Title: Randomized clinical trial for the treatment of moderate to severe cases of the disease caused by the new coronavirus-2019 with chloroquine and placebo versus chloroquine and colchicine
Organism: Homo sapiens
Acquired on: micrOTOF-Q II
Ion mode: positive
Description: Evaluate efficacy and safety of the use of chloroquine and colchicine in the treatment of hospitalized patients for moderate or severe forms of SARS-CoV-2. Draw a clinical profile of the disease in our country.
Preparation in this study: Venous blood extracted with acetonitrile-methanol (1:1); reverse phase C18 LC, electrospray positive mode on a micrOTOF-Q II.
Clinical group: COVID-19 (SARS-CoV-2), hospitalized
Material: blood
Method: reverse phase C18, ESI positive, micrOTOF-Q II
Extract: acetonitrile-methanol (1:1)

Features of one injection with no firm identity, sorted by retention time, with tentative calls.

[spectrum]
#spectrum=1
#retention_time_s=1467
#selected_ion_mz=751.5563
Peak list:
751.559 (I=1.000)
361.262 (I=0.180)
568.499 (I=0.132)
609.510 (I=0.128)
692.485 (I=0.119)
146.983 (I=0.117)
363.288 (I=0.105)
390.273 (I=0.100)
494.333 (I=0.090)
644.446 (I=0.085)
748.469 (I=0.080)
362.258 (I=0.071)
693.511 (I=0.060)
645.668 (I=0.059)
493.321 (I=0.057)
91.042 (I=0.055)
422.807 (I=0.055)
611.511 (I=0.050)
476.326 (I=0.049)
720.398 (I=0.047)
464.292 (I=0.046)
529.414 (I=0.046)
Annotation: Mass differences fit C3H9N to 692.485. Formula: undetermined. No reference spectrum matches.

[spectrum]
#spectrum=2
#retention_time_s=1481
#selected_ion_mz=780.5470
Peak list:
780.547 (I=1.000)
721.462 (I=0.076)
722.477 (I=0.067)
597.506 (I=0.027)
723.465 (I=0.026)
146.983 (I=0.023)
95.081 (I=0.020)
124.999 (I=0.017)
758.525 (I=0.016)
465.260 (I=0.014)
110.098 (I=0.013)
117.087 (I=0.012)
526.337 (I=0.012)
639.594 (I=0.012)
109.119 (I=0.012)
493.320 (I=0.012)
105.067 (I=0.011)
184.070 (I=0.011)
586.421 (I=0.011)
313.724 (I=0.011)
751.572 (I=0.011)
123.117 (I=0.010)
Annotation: Best ion formula, uncertain: C42H80NNaO8P+.
Assigned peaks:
  m/z 123.117 C9H15+
  m/z 146.983 C4H4O4P+
  m/z 493.320 C23H51NaO7P+
  m/z 639.594 C40H79O5+ (C2HNNaO3P lost)
  m/z 722.477 C38H70NNaO8P+ (C4H10 lost)
  m/z 780.547 precursor

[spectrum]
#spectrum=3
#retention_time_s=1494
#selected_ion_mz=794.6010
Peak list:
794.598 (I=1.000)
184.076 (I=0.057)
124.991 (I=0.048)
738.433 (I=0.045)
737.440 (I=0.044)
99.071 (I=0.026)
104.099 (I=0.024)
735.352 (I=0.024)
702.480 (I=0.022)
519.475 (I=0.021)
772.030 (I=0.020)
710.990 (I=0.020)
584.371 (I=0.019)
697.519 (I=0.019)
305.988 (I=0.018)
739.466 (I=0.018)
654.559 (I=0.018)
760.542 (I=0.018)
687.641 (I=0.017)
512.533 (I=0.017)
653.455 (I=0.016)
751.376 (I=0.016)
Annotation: Best ion formula, uncertain: C46H85NO7P+. This scan alone may not settle the call.
